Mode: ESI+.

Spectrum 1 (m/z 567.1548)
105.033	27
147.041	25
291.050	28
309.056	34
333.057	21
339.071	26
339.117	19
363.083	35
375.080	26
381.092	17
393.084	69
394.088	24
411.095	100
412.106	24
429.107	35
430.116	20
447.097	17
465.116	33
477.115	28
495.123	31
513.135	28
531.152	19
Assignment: [M+H]+ of C26H28O14; a weak lead is Isoschaftoside, O=c1cc(-c2ccc(O)cc2)oc2c(C3OC(CO)C(O)C(O)C3O)c(O)c(C3OCC(O)C(O)C3O)c(O)c12 or something close to it. What was isolated is the M+2 isotope of that ion. Estimated probability 0.51. Observed at 5.2 min.

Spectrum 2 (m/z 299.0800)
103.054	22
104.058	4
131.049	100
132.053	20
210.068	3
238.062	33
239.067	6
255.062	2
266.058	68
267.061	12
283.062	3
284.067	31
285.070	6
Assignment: Reads as metal adduct ion. This scan alone may not settle the call. Estimated probability 0.76. Observed at 13.3 min.

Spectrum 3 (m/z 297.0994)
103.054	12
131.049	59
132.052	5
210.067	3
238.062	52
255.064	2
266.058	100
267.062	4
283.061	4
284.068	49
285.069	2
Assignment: Reads as calcium adduct ion (CaC13H21O5+). Estimated probability 0.56. Observed at 13.5 min.

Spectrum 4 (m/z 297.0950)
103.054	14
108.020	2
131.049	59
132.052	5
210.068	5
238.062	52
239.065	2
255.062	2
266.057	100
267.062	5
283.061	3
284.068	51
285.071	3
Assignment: Reads as calcium adduct ion (CaC13H21O5+). Estimated probability 0.56. Observed at 13.5 min.

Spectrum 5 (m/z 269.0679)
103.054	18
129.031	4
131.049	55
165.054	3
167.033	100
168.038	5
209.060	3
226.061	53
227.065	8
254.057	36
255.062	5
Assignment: Reads as calcium adduct ion (CaC11H17O5+). Estimated probability 0.64. Observed at 14.6 min.

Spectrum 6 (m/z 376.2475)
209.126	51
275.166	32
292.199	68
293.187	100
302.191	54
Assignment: Best ion formula, uncertain: C22H34NO4+. This scan alone may not settle the call. Estimated probability 0.70. Observed at 24.2 min.
Candidates for C22H33NO4 [M+H]+, with the chance of each: 13% Neotuberostemonine, CCC1C2CCCCN3C(C4CC(C)C(=O)O4)CC(C4C(C)C(=O)OC14)C23; 87% not listed

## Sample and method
Organism or sample type: Eremophila sargentii
MS platform: micrOTOF-Q II
Phylogenetic clade: h14
Setting: eremean
Material: leaf extract
Title: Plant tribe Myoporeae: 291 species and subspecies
